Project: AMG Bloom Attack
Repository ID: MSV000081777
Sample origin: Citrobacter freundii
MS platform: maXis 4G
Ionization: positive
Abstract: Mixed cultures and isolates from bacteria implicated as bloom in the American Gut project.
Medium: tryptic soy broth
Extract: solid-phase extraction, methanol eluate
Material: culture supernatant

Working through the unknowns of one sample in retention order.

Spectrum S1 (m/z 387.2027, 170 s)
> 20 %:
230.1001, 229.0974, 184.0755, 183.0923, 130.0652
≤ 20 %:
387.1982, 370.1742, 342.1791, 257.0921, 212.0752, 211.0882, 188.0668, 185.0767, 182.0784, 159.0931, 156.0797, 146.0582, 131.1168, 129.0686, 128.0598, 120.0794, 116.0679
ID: Tentative formulas, best first: C20H27N4O4+ (score 0.60, explains 94%). Top candidate: [M+H]+ of C20H26N4O4. Assuming C20H27N4O4+: peaks explained: 370.1742 C20H24N3O4+, 342.1791 C19H24N3O3+, 257.0921 C14H13N2O3+, 229.0974 C13H13N2O2+, 211.0882 C13H11N2O+, 188.0668 C6H10N3O4+, 184.0755 C12H10NO+, 183.0923 C12H11N2+, 159.0931 C10H11N2+, 156.0797 C11H10N+, 131.1168 C6H15N2O+, 130.0652 C9H8N+, 129.0686 C10H9+, 120.0794 C8H10N+.

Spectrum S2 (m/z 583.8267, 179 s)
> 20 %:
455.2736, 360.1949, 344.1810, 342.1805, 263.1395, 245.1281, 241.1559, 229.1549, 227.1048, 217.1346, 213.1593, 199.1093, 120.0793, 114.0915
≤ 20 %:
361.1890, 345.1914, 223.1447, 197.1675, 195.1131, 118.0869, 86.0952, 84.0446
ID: By mass alone: 118.0869 C5H12NO2+, 86.0952 C5H12N+, 84.0446 C4H6NO+. Commonly read as 86.0952 (leucine or isoleucine immonium), though other structures fit.

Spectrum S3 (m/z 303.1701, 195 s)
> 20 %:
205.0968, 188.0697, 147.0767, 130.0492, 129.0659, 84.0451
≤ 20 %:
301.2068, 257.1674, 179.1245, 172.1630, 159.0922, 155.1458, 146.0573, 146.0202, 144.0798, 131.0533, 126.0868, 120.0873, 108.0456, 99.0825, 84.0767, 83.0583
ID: Likely formula C17H22N2O3 ([M+H]+, ion C17H23N2O3+).
Annotated peaks: 205.0968: C11H13N2O2+; 188.0697: C11H10NO2+; 159.0922: C10H11N2+; 147.0767: C5H11N2O3+; 144.0798: C10H10N+; 130.0492: C5H8NO3+; 129.0659: C5H9N2O2+; 108.0456: C6H6NO+; 84.0451: C4H6NO+

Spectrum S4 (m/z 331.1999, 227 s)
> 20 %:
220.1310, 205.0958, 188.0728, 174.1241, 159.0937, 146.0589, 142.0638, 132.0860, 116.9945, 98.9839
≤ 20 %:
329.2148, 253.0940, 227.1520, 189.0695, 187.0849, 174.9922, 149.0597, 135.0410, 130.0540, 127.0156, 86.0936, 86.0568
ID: The ion is C19H27N2O3+. This scan alone may not settle the call. Much of the strong signal is not assigned to this ion.
